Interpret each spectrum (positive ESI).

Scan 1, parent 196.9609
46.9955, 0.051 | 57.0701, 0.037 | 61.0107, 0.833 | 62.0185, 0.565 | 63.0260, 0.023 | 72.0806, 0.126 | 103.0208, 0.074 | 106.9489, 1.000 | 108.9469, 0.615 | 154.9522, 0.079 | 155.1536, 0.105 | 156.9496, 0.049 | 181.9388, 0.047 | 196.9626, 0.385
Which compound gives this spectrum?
Best ion formula, uncertain: C5H10BrOS+. (p = 0.61). RT 15.6 min.
Candidates for C5H10BrOS [M]+, with the chance of each: C[S+](C)CC(=O)CBr (in silico), p=5% | CC(Br)C(=O)[S+](C)C (in silico), p=4% | CC(=O)C(Br)[S+](C)C (in silico), p=3% | none of these, p=88%

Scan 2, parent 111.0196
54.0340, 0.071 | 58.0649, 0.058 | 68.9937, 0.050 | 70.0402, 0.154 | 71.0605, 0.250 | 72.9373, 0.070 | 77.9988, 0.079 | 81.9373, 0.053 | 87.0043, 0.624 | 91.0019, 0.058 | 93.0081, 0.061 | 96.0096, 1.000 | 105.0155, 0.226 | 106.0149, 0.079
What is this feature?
No formula scored well. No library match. RT 15.7 min.

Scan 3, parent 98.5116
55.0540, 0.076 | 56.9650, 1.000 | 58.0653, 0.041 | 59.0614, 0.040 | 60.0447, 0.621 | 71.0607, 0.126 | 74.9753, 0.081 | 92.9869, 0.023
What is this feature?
No formula scored well. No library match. RT 15.7 min.

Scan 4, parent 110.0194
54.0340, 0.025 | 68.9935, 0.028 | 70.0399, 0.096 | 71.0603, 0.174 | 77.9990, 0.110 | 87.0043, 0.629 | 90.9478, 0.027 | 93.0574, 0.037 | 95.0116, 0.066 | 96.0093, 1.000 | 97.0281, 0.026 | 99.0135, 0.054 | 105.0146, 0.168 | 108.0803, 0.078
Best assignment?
Likely magnesium adduct ion: MgC2H4N3O+. A better scan would help confirm this. (p = 0.90). RT 15.8 min.

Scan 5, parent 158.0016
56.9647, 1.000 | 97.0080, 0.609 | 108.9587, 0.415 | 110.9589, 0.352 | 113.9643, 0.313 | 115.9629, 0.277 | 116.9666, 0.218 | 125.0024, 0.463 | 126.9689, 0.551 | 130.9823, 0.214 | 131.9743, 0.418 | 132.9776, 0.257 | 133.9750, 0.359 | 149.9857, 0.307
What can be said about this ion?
Likely inorganic or metal-containing ion. (p = 0.80). RT 16.0 min.

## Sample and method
Sample origin: Taonia atomaria
MS platform: LCMS-qTOF
Preparation in this study: Algal surface extracted for 5 seconds with methanol; analysed by LC-qTOF mass spectrometry.
Material: algal surface extract
Extract: methanol, 5 s surface rinse
Dataset: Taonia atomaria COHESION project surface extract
Keywords: Seaweed, Surface, Brown algae, Surface metabolites
